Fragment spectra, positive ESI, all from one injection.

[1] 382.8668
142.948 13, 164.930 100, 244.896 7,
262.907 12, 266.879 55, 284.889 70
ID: Likely inorganic or metal-containing ion. (p = 0.80).

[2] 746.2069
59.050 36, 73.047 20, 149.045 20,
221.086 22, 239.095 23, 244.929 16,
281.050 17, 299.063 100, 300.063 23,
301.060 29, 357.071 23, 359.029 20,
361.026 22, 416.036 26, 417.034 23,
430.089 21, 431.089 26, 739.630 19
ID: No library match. Formula: undetermined. Small ions: 149.045 C5H9O5+, 59.050 C3H7O+.

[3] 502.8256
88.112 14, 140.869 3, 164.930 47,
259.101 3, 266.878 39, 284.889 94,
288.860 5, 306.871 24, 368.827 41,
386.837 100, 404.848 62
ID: Likely inorganic or metal-containing ion. (p = 0.80).

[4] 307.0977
66.069 2, 93.031 3, 121.029 45 C7H5O2+,
164.185 3, 177.210 3, 198.816 3,
202.166 3, 213.055 19 C13H9O3+, 307.097 100 C19H15O4+ (precursor)
ID: Likely formula C19H14O4 ([M+H]+, ion C19H15O4+). (p = 0.80).
Chance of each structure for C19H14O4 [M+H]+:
O=C(c1ccc(O)cc1)c1ccc(O)cc1-c1ccc(O)cc1: 0.12
not listed: 0.88

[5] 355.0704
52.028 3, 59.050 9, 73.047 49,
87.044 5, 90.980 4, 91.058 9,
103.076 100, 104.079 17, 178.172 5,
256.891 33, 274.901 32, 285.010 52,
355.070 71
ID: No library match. Formula: undetermined. Small ions: 103.076 C5H11O2+, 87.044 C4H7O2+, 59.050 C3H7O+.

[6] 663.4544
439.204 17 C26H32O4P+, 495.266 100 C30H40O4P+, 551.243 3,
551.329 87 C34H48O4P+, 607.391 42 C38H56O4P+
ID: [M+H]+ of C42H63O4P, probably Tris(2,4-di-tert-butylphenyl)phosphate, CC(C)(C)c1ccc(OP(=O)(Oc2ccc(C(C)(C)C)cc2C(C)(C)C)Oc2ccc(C(C)(C)C)cc2C(C)(C)C)c(C(C)(C)C)c1. Likely class: Organic phosphoric acids and derivatives. (p = 0.80).
Chance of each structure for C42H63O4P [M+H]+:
Tris(2,4-di-tert-butylphenyl)phosphate, CC(C)(C)c1ccc(OP(=O)(Oc2ccc(C(C)(C)C)cc2C(C)(C)C)Oc2ccc(C(C)(C)C)cc2C(C)(C)C)c(C(C)(C)C)c1: 0.80
tris(3,5-ditert-butylphenyl) phosphate, CC(C)(C)c1cc(OP(=O)(Oc2cc(C(C)(C)C)cc(C(C)(C)C)c2)Oc2cc(C(C)(C)C)cc(C(C)(C)C)c2)cc(C(C)(C)C)c1: 0.04
not listed: 0.16

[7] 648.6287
60.045 100 C2H6NO+, 222.217 12, 280.264 72 C18H34NO+,
399.132 12, 633.692 13
ID: Tentative composition C42H82NO3+. (p = 0.81).

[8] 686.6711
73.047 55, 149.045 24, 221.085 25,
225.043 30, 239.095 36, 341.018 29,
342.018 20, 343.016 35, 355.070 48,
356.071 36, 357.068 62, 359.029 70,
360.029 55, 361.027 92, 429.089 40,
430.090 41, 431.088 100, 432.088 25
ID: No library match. Formula: undetermined. Small ions: 149.045 C5H9O5+.

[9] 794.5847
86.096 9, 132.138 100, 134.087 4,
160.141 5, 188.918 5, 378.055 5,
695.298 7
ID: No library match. Formula: undetermined. Small ions: 132.138 C7H18NO+, 86.096 C5H12N+.

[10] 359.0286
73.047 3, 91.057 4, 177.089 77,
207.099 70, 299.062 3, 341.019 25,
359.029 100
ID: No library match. Formula: undetermined. Neutral losses: H2O to 341.019.

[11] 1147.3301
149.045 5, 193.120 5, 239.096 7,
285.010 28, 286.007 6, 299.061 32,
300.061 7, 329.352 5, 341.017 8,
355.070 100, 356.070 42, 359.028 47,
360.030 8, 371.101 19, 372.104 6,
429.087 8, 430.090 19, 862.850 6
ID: Likely siloxane background ion. (p = 0.95).

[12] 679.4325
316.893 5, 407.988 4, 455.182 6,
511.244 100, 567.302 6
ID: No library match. Ranked ion formulas (unconfirmed): C40H59N2O7+, score 0.18.

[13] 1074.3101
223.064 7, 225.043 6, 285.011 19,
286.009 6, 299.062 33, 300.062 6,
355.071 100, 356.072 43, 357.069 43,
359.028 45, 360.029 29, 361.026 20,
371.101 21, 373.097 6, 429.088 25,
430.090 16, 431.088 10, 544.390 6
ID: Likely siloxane background ion. (p = 0.95).

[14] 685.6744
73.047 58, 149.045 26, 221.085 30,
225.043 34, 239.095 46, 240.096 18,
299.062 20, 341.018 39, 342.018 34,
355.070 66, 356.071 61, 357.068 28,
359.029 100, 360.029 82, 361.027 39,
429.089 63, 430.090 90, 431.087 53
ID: Likely siloxane background ion. (p = 0.95).

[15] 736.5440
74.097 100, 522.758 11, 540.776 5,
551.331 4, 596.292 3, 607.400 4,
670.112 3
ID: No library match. Ranked ion formulas (unconfirmed): C46H75NO4P+, score 0.11. Small ions: 74.097 C4H12N+.

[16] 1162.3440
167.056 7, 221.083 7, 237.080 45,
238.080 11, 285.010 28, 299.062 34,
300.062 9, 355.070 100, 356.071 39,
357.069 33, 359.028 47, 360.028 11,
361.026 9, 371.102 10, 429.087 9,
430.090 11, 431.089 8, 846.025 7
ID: Likely siloxane background ion. (p = 0.95).

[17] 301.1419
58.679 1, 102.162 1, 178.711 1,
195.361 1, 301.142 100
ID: The ion is C16H22NaO4+. Another ion of the same compound would help confirm this.

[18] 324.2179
57.070 27 C4H9+, 90.950 19, 109.053 20,
149.023 100 C8H5O3+, 188.902 25, 300.048 26
ID: Tentative composition C18H30NO4+. Likely class: Benzene and substituted derivatives. (p = 0.85).

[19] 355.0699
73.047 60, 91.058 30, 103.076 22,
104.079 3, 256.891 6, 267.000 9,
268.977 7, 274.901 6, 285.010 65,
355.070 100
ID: Likely siloxane background ion. (p = 0.95).

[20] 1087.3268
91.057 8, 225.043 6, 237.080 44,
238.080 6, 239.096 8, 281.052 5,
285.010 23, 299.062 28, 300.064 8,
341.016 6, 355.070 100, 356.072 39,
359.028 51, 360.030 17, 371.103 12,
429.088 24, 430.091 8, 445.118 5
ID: Likely siloxane background ion. (p = 0.95).

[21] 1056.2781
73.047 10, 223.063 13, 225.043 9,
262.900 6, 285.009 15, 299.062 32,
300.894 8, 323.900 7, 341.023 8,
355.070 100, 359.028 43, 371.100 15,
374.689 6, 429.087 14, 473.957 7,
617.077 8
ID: Likely siloxane background ion. (p = 0.95).

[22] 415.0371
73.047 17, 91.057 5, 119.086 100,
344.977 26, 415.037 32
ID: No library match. Ranked ion formulas (unconfirmed): C13H19O11S2+, score 0.09. Small ions: 119.086 C9H11+.

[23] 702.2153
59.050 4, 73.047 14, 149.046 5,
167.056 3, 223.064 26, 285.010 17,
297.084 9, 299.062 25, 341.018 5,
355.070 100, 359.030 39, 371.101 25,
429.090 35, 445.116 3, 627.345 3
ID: Likely siloxane background ion. (p = 0.95).

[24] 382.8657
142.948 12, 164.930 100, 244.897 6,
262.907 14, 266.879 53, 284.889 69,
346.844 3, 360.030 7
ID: Likely inorganic or metal-containing ion. (p = 0.80).

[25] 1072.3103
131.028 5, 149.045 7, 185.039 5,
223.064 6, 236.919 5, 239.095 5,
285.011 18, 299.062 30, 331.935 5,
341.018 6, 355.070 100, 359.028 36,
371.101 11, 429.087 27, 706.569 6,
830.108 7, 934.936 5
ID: Likely siloxane background ion. (p = 0.95).

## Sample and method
Species: Homo sapiens
Acquired on: Thermo Q Exactive Orbitrap
Study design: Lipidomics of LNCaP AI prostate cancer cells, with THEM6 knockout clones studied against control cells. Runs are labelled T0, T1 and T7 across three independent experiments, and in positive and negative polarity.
Extract: butanol-methanol (1:1)
Method: positive polarity, reversed-phase C18
Material: LNCaP AI cells
Sample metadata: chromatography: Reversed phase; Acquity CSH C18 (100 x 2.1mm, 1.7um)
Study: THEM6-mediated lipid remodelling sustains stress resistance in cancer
